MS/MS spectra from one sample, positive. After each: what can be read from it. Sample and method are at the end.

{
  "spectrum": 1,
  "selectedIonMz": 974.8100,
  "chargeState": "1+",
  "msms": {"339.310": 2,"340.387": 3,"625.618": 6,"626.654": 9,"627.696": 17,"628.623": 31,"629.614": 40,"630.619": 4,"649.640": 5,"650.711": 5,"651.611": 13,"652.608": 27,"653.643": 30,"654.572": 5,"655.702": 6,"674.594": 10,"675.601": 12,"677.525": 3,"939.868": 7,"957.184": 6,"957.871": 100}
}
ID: Best ion formula, uncertain: C63H108NO6+. Observed at 4130 s.

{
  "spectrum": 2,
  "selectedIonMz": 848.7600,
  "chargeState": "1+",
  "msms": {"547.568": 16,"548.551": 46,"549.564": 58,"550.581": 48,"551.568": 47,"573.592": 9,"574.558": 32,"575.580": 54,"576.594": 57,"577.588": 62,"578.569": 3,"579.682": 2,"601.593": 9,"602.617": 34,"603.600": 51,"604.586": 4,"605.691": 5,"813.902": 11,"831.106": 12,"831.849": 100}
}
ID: Best ion formula, uncertain: C53H102NO6+. A better scan would help confirm this. Observed at 4134 s.

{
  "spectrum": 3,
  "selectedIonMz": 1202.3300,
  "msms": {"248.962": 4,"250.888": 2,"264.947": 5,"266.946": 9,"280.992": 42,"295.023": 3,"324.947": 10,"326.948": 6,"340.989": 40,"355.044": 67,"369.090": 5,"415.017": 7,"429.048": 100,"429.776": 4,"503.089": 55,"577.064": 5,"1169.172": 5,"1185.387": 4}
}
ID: Likely siloxane background ion. A better scan would help confirm this. Observed at 4131 s.

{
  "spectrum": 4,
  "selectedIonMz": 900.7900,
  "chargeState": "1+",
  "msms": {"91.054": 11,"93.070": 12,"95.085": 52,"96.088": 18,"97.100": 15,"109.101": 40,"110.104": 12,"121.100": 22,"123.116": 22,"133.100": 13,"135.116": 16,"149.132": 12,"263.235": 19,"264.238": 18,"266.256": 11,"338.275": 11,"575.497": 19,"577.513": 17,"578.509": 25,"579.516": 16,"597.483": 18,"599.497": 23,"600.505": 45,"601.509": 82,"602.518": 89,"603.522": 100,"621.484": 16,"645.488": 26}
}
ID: Ion formula C57H104NO6+; adduct and structure open. What was isolated is the M+2 isotope of that ion. Observed at 4142 s.

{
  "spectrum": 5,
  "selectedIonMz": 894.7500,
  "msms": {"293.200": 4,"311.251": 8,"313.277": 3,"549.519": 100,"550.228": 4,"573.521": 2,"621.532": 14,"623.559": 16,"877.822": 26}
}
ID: Likely formula C57H96O6 ([M+NH4]+, ion C57H100NO6+). Likely class: Glycerolipids. Observed at 4116 s.
Fragment ions: 549.519: C36H69O3+; 621.532: C38H71NO5+•; 623.559: C39H75O5+

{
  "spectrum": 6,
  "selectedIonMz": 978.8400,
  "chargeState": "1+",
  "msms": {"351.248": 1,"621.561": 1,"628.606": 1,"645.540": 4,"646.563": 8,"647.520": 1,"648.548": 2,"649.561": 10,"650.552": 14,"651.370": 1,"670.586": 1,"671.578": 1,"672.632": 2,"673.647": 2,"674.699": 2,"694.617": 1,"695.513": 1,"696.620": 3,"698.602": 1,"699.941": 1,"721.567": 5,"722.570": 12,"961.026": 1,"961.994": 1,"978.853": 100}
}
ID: Best ion formula, uncertain: C63H112NO6+. Observed at 4140 s.
Fragment ions: 645.540: C41H73O5+; 646.563: C45H74O2+•; 647.520: C40H71O6+; 649.561: C40H75NO5+•; 673.647: C45H85O3+; 698.602: C45H80NO4+; 722.570: C46H76NO5+; 978.853: C63H112NO6+ precursor

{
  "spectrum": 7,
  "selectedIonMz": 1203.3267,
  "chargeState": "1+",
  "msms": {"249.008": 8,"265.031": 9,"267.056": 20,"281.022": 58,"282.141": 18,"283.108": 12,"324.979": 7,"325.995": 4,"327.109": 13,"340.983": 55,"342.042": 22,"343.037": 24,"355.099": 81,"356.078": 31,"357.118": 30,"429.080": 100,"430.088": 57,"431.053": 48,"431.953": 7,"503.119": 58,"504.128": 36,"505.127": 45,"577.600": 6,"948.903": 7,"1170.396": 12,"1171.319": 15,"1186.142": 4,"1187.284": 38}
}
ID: Likely siloxane background ion. A better scan would help confirm this. Observed at 4131 s.

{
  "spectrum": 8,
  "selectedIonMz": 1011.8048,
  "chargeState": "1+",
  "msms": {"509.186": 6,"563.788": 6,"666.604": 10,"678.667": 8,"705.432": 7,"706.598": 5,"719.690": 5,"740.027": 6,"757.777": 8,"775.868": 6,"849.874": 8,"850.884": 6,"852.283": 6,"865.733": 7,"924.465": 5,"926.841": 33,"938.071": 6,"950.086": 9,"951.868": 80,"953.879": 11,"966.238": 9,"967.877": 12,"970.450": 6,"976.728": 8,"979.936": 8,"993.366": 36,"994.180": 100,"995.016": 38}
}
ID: Best ion formula, uncertain: C65H107N2O6+. Another ion of the same compound would help confirm this. Some main peaks are unassigned, so the spectrum may be mixed. Observed at 4100 s.

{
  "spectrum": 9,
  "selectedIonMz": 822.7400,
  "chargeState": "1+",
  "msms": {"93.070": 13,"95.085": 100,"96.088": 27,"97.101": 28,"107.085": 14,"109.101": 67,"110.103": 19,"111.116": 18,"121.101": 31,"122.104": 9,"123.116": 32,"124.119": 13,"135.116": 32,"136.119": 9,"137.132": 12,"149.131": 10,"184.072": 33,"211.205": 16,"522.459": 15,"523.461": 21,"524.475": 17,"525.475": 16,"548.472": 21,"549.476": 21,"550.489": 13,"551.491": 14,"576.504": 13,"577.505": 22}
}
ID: By mass alone: 149.131 C11H17+, 137.132 C10H17+, 135.116 C10H15+, 123.116 C9H15+, 121.101 C9H13+, 111.116 C8H15+, 109.101 C8H13+, 107.085 C8H11+, 97.101 C7H13+, 95.085 C7H11+, 93.070 C7H9+. Observed at 4131 s.

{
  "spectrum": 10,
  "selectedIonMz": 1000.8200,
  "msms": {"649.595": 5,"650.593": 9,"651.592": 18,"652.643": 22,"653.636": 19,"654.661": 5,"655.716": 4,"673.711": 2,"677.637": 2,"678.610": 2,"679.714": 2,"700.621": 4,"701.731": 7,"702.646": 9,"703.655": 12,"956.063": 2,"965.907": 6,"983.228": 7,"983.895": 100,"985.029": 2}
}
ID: Best ion formula, uncertain: C65H108NO6+. What was isolated is the M+2 isotope of that ion. Observed at 4121 s.

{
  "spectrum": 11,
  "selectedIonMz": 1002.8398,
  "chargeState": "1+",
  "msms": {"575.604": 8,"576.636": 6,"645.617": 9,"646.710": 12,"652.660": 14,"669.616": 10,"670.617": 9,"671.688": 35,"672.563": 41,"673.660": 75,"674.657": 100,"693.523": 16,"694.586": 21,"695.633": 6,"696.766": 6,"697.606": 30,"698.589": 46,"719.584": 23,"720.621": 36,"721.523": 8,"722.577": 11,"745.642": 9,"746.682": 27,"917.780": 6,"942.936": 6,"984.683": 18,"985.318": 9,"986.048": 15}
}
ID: Best ion formula, uncertain: C65H112NO6+. Likely class: Glycerolipids. Observed at 4113 s.
Fragment ions: 652.660: C42H86NO3+; 669.616: C45H81O3+; 672.563: C43H76O5+•; 673.660: C49H85+; 674.657: C48H84N+; 694.586: C46H78O4+•; 697.606: C46H81O4+; 719.584: C47H77NO4+•; 720.621: C45H84O6+•

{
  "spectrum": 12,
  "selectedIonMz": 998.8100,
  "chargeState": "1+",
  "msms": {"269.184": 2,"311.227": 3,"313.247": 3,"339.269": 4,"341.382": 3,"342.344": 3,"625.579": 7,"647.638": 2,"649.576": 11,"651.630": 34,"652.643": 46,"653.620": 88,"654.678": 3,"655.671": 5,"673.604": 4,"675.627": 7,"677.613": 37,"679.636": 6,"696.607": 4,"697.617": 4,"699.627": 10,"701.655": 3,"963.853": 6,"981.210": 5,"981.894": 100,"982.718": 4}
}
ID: Best ion formula, uncertain: C65H108NO6+. Observed at 4136 s.

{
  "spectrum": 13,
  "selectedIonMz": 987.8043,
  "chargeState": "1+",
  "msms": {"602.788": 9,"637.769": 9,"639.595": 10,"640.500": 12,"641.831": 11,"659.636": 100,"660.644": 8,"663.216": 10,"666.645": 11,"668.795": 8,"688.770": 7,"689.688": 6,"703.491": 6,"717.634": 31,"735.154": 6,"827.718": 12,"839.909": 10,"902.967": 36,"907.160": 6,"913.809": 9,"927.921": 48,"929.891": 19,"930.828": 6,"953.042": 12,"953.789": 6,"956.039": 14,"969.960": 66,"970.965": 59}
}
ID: Best ion formula, uncertain: C63H107N2O6+. Another ion of the same compound would help confirm this. Observed at 4112 s.

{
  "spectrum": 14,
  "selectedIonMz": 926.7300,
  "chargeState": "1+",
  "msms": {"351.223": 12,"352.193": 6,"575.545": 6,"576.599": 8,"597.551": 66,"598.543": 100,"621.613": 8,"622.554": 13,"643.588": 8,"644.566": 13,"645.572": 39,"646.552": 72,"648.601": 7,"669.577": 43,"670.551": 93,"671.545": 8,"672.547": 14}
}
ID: Tentatively the lipid PE O-52:7 (C57H102NO7P, [M+H-H2O]+). A better scan would help confirm this. Observed at 4113 s.
Fragment ions: 621.613: C41H81O3+; 622.554: C42H72NO2+; 648.601: C38H83NO4P+; 670.551: C39H77NO5P+; 672.547: C42H75NO3P+

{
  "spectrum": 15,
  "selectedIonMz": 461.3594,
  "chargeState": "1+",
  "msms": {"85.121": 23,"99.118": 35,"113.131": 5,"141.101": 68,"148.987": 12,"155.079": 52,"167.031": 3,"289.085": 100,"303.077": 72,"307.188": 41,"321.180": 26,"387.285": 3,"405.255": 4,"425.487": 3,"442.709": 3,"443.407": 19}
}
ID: Ion formula C29H49O4+; adduct and structure open. A better scan would help confirm this. Some main peaks are unassigned, so the spectrum may be mixed. Observed at 4101 s.

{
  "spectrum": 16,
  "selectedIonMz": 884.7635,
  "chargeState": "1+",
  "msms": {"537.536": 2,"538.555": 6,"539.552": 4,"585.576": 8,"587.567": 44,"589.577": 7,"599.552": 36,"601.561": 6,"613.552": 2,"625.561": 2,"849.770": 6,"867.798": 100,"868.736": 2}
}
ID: Best ion formula, uncertain: C56H102NO6+. Some main peaks are unassigned, so the spectrum may be mixed. Observed at 4129 s.

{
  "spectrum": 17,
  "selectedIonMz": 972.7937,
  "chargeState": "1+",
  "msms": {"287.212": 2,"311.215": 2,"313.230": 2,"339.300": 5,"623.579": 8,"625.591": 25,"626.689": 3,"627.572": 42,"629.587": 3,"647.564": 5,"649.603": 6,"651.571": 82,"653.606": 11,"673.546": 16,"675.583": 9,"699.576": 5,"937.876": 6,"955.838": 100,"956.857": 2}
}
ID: Best ion formula, uncertain: C63H106NO6+. Observed at 4125 s.
Fragment ions: 625.591: C43H77O2+; 627.572: C45H73N+•; 653.606: C41H81O5+

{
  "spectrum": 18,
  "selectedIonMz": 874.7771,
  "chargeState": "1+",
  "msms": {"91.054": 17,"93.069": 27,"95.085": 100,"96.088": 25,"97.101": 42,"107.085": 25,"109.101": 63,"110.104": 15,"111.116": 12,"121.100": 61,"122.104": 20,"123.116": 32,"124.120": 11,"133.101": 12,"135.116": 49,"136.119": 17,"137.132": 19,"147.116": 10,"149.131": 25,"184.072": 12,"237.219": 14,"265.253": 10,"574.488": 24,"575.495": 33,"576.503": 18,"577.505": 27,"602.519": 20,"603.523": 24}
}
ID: Best ion formula, uncertain: C55H104NO6+. A better scan would help confirm this. Observed at 4137 s.
Fragment ions: 91.054: C7H7+; 93.069: C7H9+; 95.085: C7H11+; 97.101: C7H13+; 107.085: C8H11+; 109.101: C8H13+; 111.116: C8H15+; 121.100: C9H13+; 123.116: C9H15+; 133.101: C10H13+; 135.116: C10H15+; 137.132: C10H17+; 147.116: C11H15+; 149.131: C11H17+; 184.072: C9H12O4+•; 237.219: C16H29O+; 577.505: C36H67NO4+•

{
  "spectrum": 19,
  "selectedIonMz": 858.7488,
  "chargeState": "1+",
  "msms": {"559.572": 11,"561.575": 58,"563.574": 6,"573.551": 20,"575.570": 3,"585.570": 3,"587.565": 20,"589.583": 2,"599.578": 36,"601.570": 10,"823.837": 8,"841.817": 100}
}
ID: Best ion formula, uncertain: C54H100NO6+. A better scan would help confirm this. Some main peaks are unassigned, so the spectrum may be mixed. Observed at 4118 s.

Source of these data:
Source: Mus musculus
Acquired on: LTQ Orbitrap Velos
Study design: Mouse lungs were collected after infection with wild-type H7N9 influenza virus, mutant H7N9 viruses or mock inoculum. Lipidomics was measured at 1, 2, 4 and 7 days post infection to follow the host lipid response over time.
Sample: material: lung; time: 7 days; method: lipidomics LC-MS/MS positive mode, LTQ Orbitrap Velos
Study: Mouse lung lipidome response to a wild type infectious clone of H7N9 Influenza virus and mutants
